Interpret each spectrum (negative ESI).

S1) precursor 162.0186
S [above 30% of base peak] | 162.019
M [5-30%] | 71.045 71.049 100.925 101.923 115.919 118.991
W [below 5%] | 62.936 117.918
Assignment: Reads as inorganic or metal-containing ion. RT 1941 s. CE 21.5.

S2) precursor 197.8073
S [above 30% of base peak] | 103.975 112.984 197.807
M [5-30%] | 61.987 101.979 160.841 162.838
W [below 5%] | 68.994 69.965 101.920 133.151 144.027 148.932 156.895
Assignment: Reads as inorganic or metal-containing ion. The spectrum may be mixed. RT 1942 s. CE 21.5.

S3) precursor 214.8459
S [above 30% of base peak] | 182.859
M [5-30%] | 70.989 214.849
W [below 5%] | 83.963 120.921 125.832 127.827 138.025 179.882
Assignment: Reads as inorganic or metal-containing ion. The spectrum may be mixed. RT 1942 s. CE 21.5.

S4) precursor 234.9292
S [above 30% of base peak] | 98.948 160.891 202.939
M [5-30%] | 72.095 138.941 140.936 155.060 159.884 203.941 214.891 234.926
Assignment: Reads as inorganic or metal-containing ion. RT 1942 s. CE 21.5.

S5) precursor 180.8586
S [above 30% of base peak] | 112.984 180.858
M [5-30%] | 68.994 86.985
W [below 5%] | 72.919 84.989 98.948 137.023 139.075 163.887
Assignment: Reads as inorganic or metal-containing ion. The spectrum may be mixed. RT 1942 s. CE 21.5.

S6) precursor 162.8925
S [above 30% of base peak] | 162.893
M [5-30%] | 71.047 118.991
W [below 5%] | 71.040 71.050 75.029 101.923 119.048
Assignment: Reads as inorganic or metal-containing ion. A better scan would help confirm this. RT 1942 s. CE 21.5.

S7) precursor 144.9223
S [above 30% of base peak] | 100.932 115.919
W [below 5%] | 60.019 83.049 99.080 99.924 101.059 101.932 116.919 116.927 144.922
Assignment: Reads as inorganic or metal-containing ion. RT 1943 s. CE 21.5.

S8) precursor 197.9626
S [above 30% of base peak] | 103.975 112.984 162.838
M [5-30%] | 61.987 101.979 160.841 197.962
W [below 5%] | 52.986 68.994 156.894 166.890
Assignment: Reads as inorganic or metal-containing ion. RT 1943 s. CE 21.5.

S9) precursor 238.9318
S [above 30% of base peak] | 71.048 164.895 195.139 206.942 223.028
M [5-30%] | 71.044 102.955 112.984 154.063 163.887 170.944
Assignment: Reads as inorganic or metal-containing ion. RT 1943 s. CE 21.5.

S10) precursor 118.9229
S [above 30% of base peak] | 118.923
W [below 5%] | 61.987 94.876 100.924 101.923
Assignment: Reads as inorganic or metal-containing ion. RT 1944 s. CE 21.5.

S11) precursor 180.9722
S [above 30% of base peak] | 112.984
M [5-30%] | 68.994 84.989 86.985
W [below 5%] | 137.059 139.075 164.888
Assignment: Reads as inorganic or metal-containing ion. RT 1944 s. CE 21.5.

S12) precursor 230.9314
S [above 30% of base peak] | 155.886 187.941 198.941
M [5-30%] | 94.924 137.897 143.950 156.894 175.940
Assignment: Reads as inorganic or metal-containing ion. RT 1944 s. CE 21.5.

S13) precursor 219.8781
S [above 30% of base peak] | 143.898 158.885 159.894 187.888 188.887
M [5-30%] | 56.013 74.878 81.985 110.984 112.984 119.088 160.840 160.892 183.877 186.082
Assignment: Reads as inorganic or metal-containing ion. RT 1945 s. CE 21.5.

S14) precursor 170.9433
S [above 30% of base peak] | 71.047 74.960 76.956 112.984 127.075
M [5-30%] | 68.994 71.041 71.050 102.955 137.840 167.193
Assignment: Reads as inorganic or metal-containing ion. The spectrum may be mixed. RT 1945 s. CE 21.5.

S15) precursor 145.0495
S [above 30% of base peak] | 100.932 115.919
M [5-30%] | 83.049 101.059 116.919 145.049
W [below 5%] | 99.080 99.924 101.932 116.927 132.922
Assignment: Reads as inorganic or metal-containing ion. The spectrum may be mixed. RT 1946 s. CE 21.5.

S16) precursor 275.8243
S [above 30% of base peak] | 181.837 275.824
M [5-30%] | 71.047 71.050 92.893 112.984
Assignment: Reads as inorganic or metal-containing ion. RT 1946 s. CE 21.5.

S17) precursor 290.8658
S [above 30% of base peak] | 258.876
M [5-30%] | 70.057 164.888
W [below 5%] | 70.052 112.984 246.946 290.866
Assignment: Reads as inorganic or metal-containing ion. A better scan would help confirm this. RT 1946 s. CE 21.5.

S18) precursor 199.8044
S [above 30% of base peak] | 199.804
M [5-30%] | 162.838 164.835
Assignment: Reads as inorganic or metal-containing ion. A better scan would help confirm this. RT 1947 s. CE 21.5.

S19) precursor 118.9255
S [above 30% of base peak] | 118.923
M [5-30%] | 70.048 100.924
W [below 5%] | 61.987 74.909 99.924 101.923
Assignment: Reads as inorganic or metal-containing ion. A better scan would help confirm this. RT 1947 s. CE 21.5.

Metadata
Source: Solanum lycopersicum
Mass spectrometer: Thermo Q Exactive Plus Orbitrap
Preparation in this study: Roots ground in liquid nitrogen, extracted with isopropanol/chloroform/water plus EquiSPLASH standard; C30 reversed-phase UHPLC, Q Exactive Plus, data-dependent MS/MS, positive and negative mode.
This injection: treatment: control (no waterlogging); method: C30 reversed phase, negative mode; extract: isopropanol/chloroform/methanol lipid extraction; material: roots; strain: Moneymaker
Data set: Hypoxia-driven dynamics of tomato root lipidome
